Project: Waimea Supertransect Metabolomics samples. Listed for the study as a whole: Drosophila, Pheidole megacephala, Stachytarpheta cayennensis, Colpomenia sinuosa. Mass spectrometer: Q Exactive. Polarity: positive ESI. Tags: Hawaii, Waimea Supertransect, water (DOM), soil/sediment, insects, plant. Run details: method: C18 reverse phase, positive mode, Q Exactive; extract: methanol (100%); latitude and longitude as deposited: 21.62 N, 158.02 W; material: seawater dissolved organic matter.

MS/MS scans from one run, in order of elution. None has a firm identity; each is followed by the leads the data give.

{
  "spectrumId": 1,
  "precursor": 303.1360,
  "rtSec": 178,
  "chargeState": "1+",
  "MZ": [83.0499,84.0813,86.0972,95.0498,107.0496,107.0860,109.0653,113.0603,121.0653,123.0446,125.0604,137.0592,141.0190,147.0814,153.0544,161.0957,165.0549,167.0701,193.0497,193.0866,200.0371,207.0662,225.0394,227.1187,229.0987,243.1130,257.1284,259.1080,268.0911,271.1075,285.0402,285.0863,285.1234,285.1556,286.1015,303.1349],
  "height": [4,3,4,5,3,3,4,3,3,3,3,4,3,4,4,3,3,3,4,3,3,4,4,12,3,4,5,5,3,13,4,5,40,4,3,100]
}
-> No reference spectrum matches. Tentative formulas, best first: C16H19N2O4+ 0.49. Low-mass fragments fit 107.0860 C8H11+, 95.0498 C6H7O+, 86.0972 C5H12N+, 84.0813 C5H10N+, 83.0499 C5H7O+.

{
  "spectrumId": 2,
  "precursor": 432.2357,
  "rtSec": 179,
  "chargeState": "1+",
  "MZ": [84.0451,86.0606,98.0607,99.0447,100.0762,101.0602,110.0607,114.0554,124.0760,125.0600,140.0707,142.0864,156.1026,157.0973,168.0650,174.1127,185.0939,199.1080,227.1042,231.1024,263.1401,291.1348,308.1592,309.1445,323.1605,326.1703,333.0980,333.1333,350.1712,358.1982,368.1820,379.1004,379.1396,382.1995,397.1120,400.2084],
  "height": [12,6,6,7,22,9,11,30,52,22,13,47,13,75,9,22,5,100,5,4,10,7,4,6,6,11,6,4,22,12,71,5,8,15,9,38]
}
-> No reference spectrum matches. No confident formula. Mass differences fit CH4O to 400.2084. Low-mass fragments fit 114.0554 C5H8NO2+, 99.0447 C5H7O2+, 86.0606 C4H8NO+, 84.0451 C4H6NO+.

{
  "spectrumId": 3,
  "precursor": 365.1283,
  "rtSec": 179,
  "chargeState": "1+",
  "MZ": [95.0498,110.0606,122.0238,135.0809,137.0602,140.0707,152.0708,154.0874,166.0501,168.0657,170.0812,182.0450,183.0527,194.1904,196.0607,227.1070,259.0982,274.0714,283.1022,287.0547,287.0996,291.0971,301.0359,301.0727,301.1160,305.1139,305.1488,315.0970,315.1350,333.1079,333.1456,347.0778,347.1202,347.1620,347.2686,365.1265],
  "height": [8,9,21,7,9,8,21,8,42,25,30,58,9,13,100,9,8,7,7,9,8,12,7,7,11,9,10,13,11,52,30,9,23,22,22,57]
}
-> Best ion formula, uncertain: C18H22ClN2O4+. A better scan would help confirm this. Confidence 0.67.
Ranked candidates for C18H21ClN2O4 [M+H]+: COCC1CCCN1C(=O)c1onc(-c2ccc(Cl)cc2)c1C(C)O: 0.24 | COCC1CCCN1C(=O)c1c(-c2ccc(Cl)cc2)noc1C(C)O: 0.18 | other: 0.58

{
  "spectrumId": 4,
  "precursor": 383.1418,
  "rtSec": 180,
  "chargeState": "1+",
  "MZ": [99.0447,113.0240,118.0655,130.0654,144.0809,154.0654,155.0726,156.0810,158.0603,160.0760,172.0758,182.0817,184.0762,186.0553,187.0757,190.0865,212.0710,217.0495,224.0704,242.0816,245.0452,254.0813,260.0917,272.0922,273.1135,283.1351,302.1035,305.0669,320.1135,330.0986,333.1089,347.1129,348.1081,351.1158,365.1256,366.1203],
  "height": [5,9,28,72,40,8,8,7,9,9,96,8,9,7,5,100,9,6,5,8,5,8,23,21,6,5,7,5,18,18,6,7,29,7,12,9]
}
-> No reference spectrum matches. No confident formula. Low-mass fragments fit 156.0810 C11H10N+, 144.0809 C10H10N+, 130.0654 C9H8N+, 118.0655 C8H8N+, 113.0240 C5H5O3+. Commonly read as 130.0654 (indole methylene), though other structures fit.

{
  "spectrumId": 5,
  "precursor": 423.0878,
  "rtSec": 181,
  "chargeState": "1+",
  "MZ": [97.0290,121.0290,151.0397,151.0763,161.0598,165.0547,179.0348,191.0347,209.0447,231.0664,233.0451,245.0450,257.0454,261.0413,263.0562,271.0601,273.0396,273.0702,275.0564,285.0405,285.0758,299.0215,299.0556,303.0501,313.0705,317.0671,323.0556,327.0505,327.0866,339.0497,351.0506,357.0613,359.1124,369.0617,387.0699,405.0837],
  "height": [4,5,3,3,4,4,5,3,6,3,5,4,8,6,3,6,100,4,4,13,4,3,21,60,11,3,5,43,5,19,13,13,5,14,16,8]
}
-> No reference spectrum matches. Tentative formulas, best first: C17H20NaO11+ 0.17.

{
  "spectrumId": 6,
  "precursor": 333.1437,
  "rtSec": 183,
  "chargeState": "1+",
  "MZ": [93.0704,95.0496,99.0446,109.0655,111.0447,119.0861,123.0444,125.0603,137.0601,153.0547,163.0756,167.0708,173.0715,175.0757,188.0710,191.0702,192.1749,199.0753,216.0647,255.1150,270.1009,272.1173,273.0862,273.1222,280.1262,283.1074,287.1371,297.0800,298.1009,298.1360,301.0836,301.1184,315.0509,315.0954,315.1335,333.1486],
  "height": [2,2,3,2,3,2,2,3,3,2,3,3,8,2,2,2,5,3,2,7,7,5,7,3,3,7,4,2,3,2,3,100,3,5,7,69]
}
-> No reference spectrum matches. Tentative formulas, best first: C17H21N2O5+ 0.83; C13H27NaO6P+ 0.15. If right, neutral C17H20N2O5, [M+H]+. Mass differences fit CH4O to 301.1184.

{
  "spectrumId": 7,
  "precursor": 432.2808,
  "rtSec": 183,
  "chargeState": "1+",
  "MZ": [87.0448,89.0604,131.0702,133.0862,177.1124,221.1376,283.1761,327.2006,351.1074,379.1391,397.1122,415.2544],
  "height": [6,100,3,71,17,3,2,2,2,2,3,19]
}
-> Likely Nonaethylene glycol, OCCOCCOCCOCCOCCOCCOCCOCCOCCO (C18H38O10, [M+NH4]+). Likely class: Organooxygen compounds. Confidence 0.88.
Ranked candidates for C18H38O10 [M+NH4]+: Nonaethylene glycol, OCCOCCOCCOCCOCCOCCOCCOCCOCCO: 0.88 | other: 0.12

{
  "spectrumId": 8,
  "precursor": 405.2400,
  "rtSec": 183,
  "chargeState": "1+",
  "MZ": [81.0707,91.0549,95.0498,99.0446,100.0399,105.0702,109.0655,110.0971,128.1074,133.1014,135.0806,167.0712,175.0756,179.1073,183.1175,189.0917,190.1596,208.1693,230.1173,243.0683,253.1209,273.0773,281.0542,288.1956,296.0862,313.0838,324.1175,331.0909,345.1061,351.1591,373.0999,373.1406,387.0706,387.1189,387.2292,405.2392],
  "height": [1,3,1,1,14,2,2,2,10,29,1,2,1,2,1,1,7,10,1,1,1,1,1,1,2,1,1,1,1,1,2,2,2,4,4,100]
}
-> Fragment formulas: 387.2292 C22H31N2O4+, 208.1693 C13H22NO+, 190.1596 C13H20N+, 133.1014 C10H13+, 128.1074 C7H14NO+, 100.0399 C4H6NO2+. Best ion formula, uncertain: C22H33N2O5+. Confidence 0.65.

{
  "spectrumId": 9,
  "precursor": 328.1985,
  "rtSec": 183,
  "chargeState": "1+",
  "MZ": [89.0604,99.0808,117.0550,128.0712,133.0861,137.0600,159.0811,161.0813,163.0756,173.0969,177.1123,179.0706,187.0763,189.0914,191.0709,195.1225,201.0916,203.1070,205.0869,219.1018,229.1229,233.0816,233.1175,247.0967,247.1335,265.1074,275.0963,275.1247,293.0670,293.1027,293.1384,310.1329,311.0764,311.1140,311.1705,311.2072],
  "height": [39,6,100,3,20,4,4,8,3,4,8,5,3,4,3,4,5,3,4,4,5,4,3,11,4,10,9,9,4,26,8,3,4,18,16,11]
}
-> [M+NH4]+ of C13H26O8; a weak lead is COC(=O)COCCOCCOCCOCCOCCO or something close to it. A better scan would help confirm this. Confidence 0.50.
Ranked candidates for C13H26O8 [M+NH4]+: COC(=O)COCCOCCOCCOCCOCCO: 0.19 | other: 0.81

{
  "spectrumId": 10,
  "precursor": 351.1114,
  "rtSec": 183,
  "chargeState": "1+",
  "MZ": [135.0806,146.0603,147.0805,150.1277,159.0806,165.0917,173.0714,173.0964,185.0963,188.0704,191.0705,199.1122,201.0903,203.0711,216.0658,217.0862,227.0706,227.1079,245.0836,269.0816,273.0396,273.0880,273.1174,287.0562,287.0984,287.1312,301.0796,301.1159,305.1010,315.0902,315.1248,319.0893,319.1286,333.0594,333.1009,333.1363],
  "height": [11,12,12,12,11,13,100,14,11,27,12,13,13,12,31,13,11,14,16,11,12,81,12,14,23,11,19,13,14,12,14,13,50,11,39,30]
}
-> Probably not a sample metabolite as such: calcium adduct ion, CaC14H21N3O5+. Confidence 0.55.

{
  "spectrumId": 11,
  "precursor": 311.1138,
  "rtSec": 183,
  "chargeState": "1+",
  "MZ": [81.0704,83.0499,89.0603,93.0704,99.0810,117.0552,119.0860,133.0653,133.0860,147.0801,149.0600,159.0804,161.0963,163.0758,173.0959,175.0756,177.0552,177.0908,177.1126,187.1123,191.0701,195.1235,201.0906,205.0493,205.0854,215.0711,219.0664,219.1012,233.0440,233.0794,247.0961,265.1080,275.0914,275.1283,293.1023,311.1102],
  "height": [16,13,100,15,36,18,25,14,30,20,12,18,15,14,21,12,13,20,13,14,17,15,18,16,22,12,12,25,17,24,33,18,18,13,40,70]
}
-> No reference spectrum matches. Tentative formulas, best first: C15H19O7+ 0.58. If right, neutral C15H18O7, [M+H]+. Mass differences fit CH2O2 to 265.1080, C6H10O5 to 149.0600. Low-mass fragments fit 119.0860 C9H11+, 117.0552 C5H9O3+, 93.0704 C7H9+, 89.0603 C4H9O2+, 83.0499 C5H7O+, 81.0704 C6H9+. Commonly read as 89.0603 (polyethylene glycol unit), though other structures fit.

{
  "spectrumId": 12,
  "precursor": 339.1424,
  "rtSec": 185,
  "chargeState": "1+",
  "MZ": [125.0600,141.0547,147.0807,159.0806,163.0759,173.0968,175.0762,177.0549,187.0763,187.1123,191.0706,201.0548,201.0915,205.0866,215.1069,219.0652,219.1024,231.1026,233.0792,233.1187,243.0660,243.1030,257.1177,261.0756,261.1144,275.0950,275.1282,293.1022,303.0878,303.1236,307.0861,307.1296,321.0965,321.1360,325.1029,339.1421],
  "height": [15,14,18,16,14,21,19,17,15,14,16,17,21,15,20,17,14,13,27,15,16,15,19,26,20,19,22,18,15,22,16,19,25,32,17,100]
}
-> Best ion formula, uncertain: C17H23O7+. Confidence 0.54.

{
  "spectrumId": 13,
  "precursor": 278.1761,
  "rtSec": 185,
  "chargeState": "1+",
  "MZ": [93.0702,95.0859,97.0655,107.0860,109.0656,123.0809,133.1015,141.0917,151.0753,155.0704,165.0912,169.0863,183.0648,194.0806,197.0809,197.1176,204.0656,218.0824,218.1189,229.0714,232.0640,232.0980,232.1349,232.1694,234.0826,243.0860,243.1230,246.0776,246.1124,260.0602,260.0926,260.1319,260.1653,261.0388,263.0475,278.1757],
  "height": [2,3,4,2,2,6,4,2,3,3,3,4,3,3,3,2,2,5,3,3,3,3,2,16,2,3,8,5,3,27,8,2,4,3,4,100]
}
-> Composition C16H24NO3+; not identified further. A better scan would help confirm this.

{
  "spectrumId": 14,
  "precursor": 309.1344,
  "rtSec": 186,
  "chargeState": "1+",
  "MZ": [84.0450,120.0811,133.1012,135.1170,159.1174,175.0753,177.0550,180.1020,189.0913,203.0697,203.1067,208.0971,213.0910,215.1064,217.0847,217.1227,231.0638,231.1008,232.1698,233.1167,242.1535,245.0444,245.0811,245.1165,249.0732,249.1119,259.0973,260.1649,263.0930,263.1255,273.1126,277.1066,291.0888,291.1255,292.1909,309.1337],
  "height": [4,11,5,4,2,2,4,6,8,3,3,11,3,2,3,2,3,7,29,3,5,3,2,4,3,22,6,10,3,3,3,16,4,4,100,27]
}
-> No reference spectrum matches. No confident formula. Low-mass fragments fit 133.1012 C10H13+, 120.0811 C8H10N+.

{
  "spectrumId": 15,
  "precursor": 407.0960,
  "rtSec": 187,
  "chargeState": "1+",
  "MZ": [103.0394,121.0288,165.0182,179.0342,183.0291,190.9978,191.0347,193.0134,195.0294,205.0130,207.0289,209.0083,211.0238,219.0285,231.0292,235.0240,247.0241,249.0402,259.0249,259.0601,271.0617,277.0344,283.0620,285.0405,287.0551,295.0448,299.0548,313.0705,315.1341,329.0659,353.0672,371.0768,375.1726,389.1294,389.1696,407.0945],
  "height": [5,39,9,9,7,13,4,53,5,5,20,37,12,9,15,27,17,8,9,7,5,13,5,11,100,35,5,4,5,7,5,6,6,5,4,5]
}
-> Reads as metal adduct ion. Confidence 0.67.

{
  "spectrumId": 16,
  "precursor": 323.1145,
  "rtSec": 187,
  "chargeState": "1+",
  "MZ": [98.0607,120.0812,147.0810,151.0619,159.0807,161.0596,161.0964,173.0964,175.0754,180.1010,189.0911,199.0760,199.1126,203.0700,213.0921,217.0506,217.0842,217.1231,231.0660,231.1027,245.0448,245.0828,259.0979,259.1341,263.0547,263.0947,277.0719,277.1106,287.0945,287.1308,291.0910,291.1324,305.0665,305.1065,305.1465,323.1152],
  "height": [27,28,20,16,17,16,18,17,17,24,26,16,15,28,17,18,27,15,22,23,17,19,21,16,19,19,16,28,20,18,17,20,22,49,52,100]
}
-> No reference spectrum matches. No confident formula. Mass differences fit 2 H2O to 287.0945, CH2O2 to 277.1106, C2H4O2 to 263.0947, CH2O2 + H2O to 259.0979. Low-mass fragments fit 120.0812 C8H10N+, 98.0607 C5H8NO+. Commonly read as 120.0812 (phenylalanine immonium), though other structures fit.
